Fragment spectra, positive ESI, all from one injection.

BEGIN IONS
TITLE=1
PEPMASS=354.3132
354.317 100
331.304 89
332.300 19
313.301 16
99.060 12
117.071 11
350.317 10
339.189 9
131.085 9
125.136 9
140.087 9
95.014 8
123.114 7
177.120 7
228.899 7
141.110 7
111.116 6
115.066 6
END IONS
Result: Small ions: 111.116 C8H15+. Retention time: 453 s.

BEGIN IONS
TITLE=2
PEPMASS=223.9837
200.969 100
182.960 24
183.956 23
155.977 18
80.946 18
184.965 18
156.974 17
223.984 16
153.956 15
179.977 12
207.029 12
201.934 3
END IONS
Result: Likely inorganic or metal-containing ion. A better scan would help confirm this. (p = 0.78). Retention time: 532 s.

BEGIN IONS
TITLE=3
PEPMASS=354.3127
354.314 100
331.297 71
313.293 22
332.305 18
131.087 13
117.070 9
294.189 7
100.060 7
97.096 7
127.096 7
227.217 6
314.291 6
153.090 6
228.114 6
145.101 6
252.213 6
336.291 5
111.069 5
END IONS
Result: Small ions: 145.101 C11H13+. Retention time: 438 s.

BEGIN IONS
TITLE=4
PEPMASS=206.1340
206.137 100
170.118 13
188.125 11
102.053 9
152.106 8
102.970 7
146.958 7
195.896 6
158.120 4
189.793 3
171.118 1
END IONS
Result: Losses from the precursor: H2O to 188.125. Retention time: 402 s.

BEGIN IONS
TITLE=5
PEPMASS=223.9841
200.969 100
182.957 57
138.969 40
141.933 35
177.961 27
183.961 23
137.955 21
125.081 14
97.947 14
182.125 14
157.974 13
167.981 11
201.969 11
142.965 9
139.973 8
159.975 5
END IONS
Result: Likely inorganic or metal-containing ion. A better scan would help confirm this. (p = 0.67). Retention time: 516 s.

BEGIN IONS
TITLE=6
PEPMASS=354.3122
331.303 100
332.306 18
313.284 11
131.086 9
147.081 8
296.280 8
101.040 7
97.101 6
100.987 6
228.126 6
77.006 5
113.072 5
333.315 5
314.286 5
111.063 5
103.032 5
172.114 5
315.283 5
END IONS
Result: Small ions: 113.072 C5H9N2O+, 97.101 C7H13+. Retention time: 452 s.

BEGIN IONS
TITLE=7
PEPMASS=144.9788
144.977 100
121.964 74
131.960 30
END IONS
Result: Likely inorganic or metal-containing ion. A better scan would help confirm this. (p = 0.77). Retention time: 468 s.

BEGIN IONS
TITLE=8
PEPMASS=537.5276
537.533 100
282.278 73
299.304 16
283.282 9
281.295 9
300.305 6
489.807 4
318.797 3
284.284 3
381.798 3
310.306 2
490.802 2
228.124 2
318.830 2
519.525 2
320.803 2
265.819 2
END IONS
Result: Tentatively N-[2-(hexadecanoylamino)ethyl]hexadecanamide, CCCCCCCCCCCCCCCC(=O)NCCNC(=O)CCCCCCCCCCCCCCC or a related isomer (C34H68N2O2, [M+H]+). Likely class: Fatty Acyls. (p = 0.63). Retention time: 529 s.
Ranked candidates for C34H68N2O2 [M+H]+: N-[2-(hexadecanoylamino)ethyl]hexadecanamide, CCCCCCCCCCCCCCCC(=O)NCCNC(=O)CCCCCCCCCCCCCCC 0.63; none of these 0.37
Peak formulas, by exact mass: 281.295: C18H37N2+; 282.278: C18H36NO+; 299.304: C18H39N2O+; 537.533: C34H69N2O2+ (precursor)

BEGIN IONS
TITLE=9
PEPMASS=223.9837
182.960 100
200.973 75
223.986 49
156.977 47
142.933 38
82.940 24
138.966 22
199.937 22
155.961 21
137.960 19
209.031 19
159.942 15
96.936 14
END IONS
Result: Likely inorganic or metal-containing ion. A better scan would help confirm this. (p = 0.77). Retention time: 512 s.

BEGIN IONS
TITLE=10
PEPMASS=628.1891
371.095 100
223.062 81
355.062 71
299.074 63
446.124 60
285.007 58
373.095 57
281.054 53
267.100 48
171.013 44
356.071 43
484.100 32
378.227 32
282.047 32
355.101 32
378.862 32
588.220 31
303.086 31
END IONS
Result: Tentative composition C27H34NO16+. A better scan would help confirm this. (p = 0.80). Retention time: 496 s.
Peak formulas, by exact mass: 171.013: C3H7O8+; 267.100: C17H15O3+; 282.047: C8H12NO10+; 285.007: C7H9O12+; 299.074: C13H15O8+; 303.086: C16H15O6+; 355.062: C15H15O10+; 355.101: C16H19O9+; 371.095: C16H19O10+

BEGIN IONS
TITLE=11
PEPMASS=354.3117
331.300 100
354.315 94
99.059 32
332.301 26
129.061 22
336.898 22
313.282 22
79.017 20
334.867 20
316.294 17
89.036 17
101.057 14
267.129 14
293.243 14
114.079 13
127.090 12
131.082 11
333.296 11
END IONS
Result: Tentative composition C23H41NNa+. Another ion of the same compound would help confirm this. Much of the strong signal is not assigned to this ion. Retention time: 418 s.

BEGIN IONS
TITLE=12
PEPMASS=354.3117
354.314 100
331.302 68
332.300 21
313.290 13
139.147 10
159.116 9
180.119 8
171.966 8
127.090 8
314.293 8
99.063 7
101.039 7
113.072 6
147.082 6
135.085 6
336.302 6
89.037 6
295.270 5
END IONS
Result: Small ions: 139.147 C10H19+, 113.072 C5H9N2O+. Retention time: 439 s.

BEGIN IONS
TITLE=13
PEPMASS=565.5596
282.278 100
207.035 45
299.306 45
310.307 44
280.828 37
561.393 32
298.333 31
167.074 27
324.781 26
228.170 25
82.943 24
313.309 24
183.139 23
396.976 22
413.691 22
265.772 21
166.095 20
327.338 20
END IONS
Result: Composition C36H73N2O2+; not identified further. A better scan would help confirm this. Retention time: 503 s.

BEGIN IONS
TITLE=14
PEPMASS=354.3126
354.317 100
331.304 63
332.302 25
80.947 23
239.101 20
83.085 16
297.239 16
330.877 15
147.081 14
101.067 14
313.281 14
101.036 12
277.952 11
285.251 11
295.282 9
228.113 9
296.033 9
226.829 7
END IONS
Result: Tentative composition C23H41NNa+. Another ion of the same compound would help confirm this. Much of the strong signal is not assigned to this ion. Retention time: 394 s.

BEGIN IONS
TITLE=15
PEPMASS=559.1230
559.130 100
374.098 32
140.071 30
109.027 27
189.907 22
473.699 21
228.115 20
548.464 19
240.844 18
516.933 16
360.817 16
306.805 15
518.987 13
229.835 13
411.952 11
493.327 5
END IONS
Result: Formula candidates: C24H34BrCl2N4O2+ (47% of fragment height). Retention time: 468 s.

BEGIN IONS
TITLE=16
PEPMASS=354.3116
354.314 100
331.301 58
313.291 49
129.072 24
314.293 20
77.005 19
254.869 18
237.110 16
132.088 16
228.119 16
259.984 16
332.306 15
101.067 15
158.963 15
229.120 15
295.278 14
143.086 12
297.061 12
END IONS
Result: Tentative composition C23H41NNa+. Another ion of the same compound would help confirm this. Much of the strong signal is not assigned to this ion. Retention time: 413 s.

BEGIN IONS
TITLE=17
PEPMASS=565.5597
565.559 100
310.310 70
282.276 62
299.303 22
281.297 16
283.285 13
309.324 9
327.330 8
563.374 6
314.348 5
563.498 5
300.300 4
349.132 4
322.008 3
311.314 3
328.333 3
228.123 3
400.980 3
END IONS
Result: Likely N-[2-(hexadecanoylamino)ethyl]octadecanamide, CCCCCCCCCCCCCCCCCC(=O)NCCNC(=O)CCCCCCCCCCCCCCC or a close isomer (C36H72N2O2, [M+H]+). (p = 0.71). Retention time: 510 s.
Ranked candidates for C36H72N2O2 [M+H]+: N-[2-(hexadecanoylamino)ethyl]octadecanamide, CCCCCCCCCCCCCCCCCC(=O)NCCNC(=O)CCCCCCCCCCCCCCC 0.71; none of these 0.29
Peak formulas, by exact mass: 281.297: C18H37N2+; 282.276: C18H36NO+; 299.303: C18H39N2O+; 309.324: C20H41N2+; 310.310: C20H40NO+

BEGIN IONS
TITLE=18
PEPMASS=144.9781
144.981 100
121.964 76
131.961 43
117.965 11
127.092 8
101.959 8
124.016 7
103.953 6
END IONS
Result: Likely inorganic or metal-containing ion. (p = 0.80). Retention time: 527 s.

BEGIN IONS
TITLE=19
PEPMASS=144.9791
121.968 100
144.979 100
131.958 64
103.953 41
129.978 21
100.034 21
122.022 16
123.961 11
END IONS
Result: Likely inorganic or metal-containing ion. A better scan would help confirm this. (p = 0.73). Retention time: 485 s.

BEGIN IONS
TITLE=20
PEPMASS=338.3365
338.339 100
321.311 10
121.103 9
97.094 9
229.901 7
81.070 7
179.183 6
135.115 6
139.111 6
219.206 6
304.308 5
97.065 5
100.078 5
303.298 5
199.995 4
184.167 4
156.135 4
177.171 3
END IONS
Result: Losses from the precursor: NH3 to 321.311, H2O + NH3 to 303.298. Small ions: 121.103 C9H13+. Retention time: 501 s.

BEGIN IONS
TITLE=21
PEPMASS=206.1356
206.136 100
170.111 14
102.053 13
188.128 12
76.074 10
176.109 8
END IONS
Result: Composition C9H20NO4+; not identified further. Retention time: 400 s.

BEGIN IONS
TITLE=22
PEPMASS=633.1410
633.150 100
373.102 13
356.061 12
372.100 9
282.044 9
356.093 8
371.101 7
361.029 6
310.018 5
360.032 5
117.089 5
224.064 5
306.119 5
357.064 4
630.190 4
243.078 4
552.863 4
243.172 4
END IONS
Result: Tentative composition C27H30NaO16+. (p = 0.84). Retention time: 495 s.
Peak formulas, by exact mass: 361.029: C18H10NaO7+; 373.102: C21H18NaO5+

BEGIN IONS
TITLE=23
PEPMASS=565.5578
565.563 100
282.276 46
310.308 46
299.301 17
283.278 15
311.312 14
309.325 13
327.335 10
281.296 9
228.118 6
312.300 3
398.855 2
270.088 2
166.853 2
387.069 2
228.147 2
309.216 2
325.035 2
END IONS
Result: Likely N-[2-(hexadecanoylamino)ethyl]octadecanamide, CCCCCCCCCCCCCCCCCC(=O)NCCNC(=O)CCCCCCCCCCCCCCC or a close isomer (C36H72N2O2, [M+H]+). (p = 0.72). Retention time: 511 s.
Ranked candidates for C36H72N2O2 [M+H]+: N-[2-(hexadecanoylamino)ethyl]octadecanamide, CCCCCCCCCCCCCCCCCC(=O)NCCNC(=O)CCCCCCCCCCCCCCC 0.72; none of these 0.28
Peak formulas, by exact mass: 281.296: C18H37N2+; 282.276: C18H36NO+; 309.325: C20H41N2+; 310.308: C20H40NO+; 327.335: C20H43N2O+; 565.563: C36H73N2O2+ (precursor)

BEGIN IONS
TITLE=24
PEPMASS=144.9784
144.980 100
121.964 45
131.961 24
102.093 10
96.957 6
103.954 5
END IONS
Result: Likely inorganic or metal-containing ion. A better scan would help confirm this. (p = 0.73). Retention time: 523 s.

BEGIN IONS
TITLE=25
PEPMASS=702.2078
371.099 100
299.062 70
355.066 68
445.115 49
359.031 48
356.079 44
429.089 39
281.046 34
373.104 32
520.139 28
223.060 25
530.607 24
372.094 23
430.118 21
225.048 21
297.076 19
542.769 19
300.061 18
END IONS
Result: Likely siloxane background ion. A better scan would help confirm this. (p = 0.89). Retention time: 522 s.

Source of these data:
Mass spectrometer: maXis
Run type: blank
Title: skin swabs
